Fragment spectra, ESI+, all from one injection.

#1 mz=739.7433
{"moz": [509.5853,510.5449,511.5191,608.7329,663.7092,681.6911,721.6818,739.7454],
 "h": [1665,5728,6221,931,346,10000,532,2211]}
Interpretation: Ion formula probably C48H97O4+. What was isolated is the M+2 isotope of that ion. Eluted at 29.2 min.

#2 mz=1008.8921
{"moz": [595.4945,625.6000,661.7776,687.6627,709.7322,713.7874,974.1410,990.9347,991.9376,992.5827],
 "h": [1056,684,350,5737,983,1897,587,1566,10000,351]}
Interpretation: Ion formula probably C65H118NO6+. Eluted at 29.4 min.

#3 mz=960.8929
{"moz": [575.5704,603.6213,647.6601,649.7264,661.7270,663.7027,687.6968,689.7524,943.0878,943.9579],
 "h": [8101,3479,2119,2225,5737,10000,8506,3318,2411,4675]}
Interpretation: Ion formula probably C61H118NO6+. Eluted at 30.8 min.

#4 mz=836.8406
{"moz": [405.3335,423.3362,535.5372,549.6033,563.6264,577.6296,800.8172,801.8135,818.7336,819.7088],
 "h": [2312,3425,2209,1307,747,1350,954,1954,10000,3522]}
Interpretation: Ion formula probably C54H110NO4+. This scan alone may not settle the call. Eluted at 31.0 min.

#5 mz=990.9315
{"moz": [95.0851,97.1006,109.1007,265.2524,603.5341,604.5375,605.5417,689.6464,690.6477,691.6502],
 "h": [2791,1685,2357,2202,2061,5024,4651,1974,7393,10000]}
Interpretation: Ion formula probably C63H122NO6+. What was isolated is the M+2 isotope of that ion. (p = 0.67). Eluted at 31.4 min.

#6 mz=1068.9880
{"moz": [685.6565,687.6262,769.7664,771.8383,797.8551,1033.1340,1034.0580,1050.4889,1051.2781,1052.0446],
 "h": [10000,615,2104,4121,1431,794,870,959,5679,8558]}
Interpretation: Ion formula probably C69H130NO6+. Eluted at 32.1 min.

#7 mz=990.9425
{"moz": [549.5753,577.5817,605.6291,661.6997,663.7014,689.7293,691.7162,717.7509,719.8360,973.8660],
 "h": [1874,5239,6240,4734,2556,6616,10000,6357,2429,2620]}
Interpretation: Ion formula probably C63H124NO6+. Eluted at 32.5 min.

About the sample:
Source given for the study: soil microbial community
Acquired on: LTQ Orbitrap Velos Pro
Study design: Arid grassland soil was dried at 45 C for 7 days to simulate summer drought, then wet to 19% water content. The soil lipidome was profiled over the first 180 min after wet-up, compared with the dry soil at 0 min.
Material: arid grassland soil
Method: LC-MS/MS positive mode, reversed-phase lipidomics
Time: 10 min after wet-up
Treatment: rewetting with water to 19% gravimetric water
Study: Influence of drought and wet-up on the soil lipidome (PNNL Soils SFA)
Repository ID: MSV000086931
